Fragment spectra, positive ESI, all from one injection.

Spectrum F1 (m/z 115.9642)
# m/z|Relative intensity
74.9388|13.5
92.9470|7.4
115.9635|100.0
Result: Likely inorganic or metal-containing ion. A better scan would help confirm this. Observed at 796 s.

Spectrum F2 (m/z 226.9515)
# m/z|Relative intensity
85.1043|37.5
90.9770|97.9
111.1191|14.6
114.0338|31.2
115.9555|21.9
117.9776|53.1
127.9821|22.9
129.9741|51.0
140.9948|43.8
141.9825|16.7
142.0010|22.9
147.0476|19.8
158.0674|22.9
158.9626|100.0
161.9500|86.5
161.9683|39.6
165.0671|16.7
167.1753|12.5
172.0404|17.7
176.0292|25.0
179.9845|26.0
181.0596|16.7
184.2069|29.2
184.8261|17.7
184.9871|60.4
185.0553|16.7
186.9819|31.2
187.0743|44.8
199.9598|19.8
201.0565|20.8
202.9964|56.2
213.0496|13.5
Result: Likely inorganic or metal-containing ion. A better scan would help confirm this. Observed at 802 s.

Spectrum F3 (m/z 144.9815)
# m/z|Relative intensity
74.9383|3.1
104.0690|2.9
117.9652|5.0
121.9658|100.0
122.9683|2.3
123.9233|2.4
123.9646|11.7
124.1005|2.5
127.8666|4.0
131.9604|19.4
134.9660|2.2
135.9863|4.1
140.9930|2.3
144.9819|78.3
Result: Likely inorganic or metal-containing ion. Observed at 798 s.

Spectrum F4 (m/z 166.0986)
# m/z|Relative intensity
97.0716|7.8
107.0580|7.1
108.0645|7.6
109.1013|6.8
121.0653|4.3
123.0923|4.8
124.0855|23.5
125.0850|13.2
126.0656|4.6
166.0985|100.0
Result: Best ion formula, uncertain: C8H12N3O+. A better scan would help confirm this. Observed at 801 s.

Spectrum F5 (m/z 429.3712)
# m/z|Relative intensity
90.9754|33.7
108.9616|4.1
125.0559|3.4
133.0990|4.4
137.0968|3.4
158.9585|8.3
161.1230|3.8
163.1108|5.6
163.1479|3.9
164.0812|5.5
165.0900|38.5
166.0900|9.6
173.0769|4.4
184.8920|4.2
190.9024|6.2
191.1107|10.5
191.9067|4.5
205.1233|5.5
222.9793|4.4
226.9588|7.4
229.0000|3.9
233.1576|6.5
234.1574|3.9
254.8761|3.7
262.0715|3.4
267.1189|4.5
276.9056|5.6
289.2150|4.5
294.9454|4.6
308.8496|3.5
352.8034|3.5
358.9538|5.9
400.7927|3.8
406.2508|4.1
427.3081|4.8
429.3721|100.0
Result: Composition C29H49O2+; not identified further. Observed at 804 s.

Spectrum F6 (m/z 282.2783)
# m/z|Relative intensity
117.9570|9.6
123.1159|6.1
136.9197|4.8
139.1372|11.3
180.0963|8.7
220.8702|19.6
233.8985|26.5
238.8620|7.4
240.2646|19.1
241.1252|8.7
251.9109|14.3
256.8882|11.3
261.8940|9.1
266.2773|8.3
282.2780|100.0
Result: Best ion formula, uncertain: C18H36NO+. A better scan would help confirm this. Observed at 811 s.

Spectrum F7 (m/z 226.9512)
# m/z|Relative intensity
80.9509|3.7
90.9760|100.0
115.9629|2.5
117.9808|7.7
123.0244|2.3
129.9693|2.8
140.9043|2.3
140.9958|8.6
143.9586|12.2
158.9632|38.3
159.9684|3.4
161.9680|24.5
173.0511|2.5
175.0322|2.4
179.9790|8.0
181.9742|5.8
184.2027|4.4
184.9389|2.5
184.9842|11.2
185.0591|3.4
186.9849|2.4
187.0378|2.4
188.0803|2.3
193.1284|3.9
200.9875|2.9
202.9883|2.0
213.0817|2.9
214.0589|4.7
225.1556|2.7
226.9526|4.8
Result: Likely inorganic or metal-containing ion. Observed at 826 s.

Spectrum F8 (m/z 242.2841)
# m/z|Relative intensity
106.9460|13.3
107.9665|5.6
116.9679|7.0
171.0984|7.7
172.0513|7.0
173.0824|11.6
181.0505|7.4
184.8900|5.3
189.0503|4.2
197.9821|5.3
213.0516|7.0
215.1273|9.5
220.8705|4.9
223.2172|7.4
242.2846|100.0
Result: Best ion formula, uncertain: C16H36N+. Observed at 812 s.

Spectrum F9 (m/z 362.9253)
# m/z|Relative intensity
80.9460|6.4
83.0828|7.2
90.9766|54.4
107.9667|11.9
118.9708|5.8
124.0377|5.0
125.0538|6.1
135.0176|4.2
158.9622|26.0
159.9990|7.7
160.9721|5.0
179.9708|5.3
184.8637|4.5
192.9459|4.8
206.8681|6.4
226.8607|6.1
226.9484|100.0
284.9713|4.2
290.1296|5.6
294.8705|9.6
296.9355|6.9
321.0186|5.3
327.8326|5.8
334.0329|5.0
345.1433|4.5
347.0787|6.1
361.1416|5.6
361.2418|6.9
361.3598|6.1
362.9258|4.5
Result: Likely inorganic or metal-containing ion. A better scan would help confirm this. Observed at 834 s.

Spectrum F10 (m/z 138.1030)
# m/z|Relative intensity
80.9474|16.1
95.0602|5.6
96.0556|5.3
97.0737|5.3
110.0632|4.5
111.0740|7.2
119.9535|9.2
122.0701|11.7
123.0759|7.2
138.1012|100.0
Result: Best ion formula, uncertain: C7H12N3+. A better scan would help confirm this. Observed at 802 s.

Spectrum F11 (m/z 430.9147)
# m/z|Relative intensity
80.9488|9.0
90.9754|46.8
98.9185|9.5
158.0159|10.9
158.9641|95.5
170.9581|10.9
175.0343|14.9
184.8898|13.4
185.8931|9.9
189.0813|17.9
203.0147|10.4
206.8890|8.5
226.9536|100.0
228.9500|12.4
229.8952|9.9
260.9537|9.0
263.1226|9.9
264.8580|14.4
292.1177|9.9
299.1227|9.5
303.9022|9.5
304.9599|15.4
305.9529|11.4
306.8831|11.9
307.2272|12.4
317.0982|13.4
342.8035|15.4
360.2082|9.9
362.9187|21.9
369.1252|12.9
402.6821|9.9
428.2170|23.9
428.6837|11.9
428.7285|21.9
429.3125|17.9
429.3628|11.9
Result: Likely inorganic or metal-containing ion. A better scan would help confirm this. Observed at 831 s.

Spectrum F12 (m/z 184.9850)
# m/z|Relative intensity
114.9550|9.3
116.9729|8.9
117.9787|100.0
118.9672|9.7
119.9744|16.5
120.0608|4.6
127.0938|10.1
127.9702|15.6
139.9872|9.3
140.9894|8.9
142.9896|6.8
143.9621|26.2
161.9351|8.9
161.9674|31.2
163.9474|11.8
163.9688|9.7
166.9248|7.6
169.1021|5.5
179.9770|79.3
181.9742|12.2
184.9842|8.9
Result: Likely inorganic or metal-containing ion. Observed at 823 s.

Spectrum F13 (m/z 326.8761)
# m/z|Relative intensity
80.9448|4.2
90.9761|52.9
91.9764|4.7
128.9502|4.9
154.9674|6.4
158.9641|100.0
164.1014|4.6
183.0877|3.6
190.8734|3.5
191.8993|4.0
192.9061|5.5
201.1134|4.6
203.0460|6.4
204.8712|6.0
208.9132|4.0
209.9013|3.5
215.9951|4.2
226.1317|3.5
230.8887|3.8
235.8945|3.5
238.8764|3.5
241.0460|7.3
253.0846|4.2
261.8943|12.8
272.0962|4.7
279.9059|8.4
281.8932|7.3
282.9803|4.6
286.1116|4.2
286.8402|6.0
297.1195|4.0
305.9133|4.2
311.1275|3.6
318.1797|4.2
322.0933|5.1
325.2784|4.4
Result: Likely inorganic or metal-containing ion. A better scan would help confirm this. Observed at 822 s.

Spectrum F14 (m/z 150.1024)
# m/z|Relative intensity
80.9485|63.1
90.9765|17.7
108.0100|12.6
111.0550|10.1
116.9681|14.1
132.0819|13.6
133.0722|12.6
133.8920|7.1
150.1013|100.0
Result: Composition C8H12N3+; not identified further. A better scan would help confirm this. Observed at 828 s.

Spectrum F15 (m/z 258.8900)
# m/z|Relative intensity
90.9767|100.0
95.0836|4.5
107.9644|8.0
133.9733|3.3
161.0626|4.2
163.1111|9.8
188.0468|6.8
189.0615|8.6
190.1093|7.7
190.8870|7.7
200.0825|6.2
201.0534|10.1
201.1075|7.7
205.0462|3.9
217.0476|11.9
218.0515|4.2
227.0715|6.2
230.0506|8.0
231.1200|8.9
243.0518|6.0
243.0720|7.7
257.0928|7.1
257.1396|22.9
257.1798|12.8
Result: Likely salt cluster ion: CH5O4Cl2Na3K+. A better scan would help confirm this. Observed at 837 s.

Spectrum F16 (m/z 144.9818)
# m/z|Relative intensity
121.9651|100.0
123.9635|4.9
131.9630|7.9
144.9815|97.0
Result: Likely inorganic or metal-containing ion. Observed at 831 s.

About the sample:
Organism: Citrus sinensis
MS platform: maXis 4G
Preparation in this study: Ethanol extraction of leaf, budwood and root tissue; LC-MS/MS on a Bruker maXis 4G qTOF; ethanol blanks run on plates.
Material: Leaf
Health: Sick
Genotype: rootstock Swingle
Strain: Valencia scion
Disease rating: 5
Extract: ethanol
Setting: orchard grove
Dataset: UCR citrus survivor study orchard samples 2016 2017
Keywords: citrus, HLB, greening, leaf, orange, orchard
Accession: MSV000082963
